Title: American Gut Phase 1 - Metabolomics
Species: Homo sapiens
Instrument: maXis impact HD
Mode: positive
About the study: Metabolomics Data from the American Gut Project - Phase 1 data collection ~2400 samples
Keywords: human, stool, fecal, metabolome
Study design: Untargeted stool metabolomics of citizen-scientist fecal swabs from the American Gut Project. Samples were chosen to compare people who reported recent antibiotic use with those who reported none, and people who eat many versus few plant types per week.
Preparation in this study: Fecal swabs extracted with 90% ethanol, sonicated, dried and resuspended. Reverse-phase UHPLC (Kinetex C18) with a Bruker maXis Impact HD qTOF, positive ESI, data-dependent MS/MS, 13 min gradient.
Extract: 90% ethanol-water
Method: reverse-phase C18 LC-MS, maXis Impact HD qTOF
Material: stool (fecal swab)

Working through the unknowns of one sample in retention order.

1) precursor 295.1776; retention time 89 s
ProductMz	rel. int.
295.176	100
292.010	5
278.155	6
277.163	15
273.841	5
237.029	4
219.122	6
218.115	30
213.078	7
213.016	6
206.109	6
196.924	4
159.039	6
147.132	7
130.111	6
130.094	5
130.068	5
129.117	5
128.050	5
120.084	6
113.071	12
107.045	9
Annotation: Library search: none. Formula: undetermined. Small ions: 128.050 C9H6N+, 113.071 C5H9N2O+.

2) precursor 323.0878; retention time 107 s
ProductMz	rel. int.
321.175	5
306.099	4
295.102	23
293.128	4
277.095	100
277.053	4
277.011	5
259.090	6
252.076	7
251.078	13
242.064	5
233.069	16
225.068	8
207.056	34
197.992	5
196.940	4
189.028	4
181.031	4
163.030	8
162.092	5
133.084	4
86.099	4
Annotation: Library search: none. Ranked ion formulas (unconfirmed): C14H15N2O7+ (56% of fragment height).

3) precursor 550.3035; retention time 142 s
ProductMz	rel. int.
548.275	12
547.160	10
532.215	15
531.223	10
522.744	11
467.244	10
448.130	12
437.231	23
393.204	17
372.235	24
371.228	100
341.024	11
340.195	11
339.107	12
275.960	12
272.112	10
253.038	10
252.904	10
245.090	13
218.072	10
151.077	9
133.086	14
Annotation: Tentative composition C22H48NO14+. A better scan would help confirm this.

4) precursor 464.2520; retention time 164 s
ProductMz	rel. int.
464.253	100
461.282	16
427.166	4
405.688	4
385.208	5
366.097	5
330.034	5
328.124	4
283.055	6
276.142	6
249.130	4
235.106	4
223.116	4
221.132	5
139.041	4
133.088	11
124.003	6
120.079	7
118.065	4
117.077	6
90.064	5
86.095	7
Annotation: Ion formula C25H35N3NaO4+; adduct and structure open. Another ion of the same compound would help confirm this.

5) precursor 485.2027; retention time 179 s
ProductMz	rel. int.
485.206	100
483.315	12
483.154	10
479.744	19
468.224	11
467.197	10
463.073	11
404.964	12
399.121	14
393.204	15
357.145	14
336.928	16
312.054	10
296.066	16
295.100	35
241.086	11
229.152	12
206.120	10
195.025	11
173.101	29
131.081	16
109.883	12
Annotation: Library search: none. Formula: undetermined.

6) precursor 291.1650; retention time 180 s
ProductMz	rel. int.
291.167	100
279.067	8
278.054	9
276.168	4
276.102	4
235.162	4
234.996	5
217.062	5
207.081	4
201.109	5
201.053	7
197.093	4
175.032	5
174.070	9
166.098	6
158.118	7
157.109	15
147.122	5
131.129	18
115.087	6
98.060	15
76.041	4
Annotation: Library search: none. Formula: undetermined. Small ions: 131.129 C5H15N4+.

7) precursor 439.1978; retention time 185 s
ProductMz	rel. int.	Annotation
439.197	100	C23H27N4O5+ precursor
437.237	1
422.194	2	C23H26N4O4+•
421.184	2
395.215	2
292.068	2
291.068	5	C18H11O4+
283.097	3	C17H15O4+
266.092	5	C15H12N3O2+
265.085	13
253.080	2
247.076	3	C17H11O2+
239.111	2
238.095	2
237.094	4
219.080	3
176.108	2	C11H14NO+
171.043	3	C9H5N3O+•
158.109	1	C12H14+•
157.109	4	C6H13N4O+
114.105	2
98.061	3	C5H8NO+
Annotation: Tentatively NC(N)=NCCCCNC(=O)C1c2cc(C=CC(=O)O)ccc2OC1c1ccc(O)cc1 or a related isomer (C23H26N4O5, [M+H]+).
Chance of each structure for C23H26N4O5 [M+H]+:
- NC(N)=NCCCCNC(=O)C1c2cc(C=CC(=O)O)ccc2OC1c1ccc(O)cc1: 0.38
- NC(N)=NCCCCNC(=O)C=Cc1ccc2c(c1)C(C(=O)O)C(c1ccc(O)cc1)O2: 0.07
- N=C(N)NCCCCNC(=O)C1C(=Cc2ccc(O)cc2)C(=O)OC1c1ccc(O)cc1 (in silico): 0.03
- other: 0.52

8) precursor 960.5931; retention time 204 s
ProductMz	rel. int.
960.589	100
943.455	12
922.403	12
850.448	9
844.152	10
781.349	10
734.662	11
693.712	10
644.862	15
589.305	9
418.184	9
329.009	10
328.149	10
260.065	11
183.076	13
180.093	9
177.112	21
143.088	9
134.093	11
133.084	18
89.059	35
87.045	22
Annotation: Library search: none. Formula: undetermined. Small ions: 89.059 C4H9O2+, 87.045 C4H7O2+.

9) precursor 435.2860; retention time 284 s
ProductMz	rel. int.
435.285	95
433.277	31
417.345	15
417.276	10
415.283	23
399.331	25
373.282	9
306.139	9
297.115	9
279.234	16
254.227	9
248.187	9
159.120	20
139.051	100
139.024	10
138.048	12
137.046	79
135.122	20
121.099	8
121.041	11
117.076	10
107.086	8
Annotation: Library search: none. Formula: undetermined. Neutral losses: H2O to 417.276. Small ions: 107.086 C8H11+.

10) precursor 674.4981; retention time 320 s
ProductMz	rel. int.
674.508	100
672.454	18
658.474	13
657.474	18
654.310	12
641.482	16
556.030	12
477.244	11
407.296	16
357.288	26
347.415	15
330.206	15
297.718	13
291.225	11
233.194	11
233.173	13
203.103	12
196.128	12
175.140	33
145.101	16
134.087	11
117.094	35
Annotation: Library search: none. Formula: undetermined. Neutral losses: NH3 to 657.474. Small ions: 145.101 C11H13+.

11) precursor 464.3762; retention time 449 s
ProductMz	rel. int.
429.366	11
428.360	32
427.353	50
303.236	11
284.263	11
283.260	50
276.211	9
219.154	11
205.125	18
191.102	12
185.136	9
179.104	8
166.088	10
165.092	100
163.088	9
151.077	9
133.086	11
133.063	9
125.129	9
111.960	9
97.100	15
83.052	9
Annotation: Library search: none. Formula: undetermined. Small ions: 165.092 C10H13O2+, 97.100 C7H13+.

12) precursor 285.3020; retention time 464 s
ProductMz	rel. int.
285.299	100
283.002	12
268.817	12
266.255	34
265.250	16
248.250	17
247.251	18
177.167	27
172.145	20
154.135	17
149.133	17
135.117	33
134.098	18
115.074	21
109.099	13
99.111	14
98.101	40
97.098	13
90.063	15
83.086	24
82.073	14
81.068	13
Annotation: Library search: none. Formula: undetermined. Small ions: 83.086 C6H11+.

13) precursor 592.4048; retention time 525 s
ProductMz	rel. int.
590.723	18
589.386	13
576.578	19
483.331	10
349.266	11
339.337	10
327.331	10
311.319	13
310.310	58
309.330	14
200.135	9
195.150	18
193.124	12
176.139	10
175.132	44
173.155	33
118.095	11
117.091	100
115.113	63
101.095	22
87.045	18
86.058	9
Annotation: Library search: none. Formula: undetermined. Small ions: 173.155 C10H21O2+, 115.113 C7H15O+.

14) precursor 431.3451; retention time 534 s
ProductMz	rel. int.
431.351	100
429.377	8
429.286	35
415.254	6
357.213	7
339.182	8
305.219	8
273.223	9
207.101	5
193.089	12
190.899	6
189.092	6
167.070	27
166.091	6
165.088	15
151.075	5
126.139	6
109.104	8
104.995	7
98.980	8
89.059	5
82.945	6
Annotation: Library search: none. Formula: undetermined.

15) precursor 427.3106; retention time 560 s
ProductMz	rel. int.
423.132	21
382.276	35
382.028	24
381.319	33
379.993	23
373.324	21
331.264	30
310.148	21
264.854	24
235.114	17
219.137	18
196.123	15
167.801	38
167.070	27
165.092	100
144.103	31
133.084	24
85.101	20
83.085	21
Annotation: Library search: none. Formula: undetermined. Small ions: 165.092 C10H13O2+, 144.103 C7H14NO2+, 85.101 C6H13+, 83.085 C6H11+.
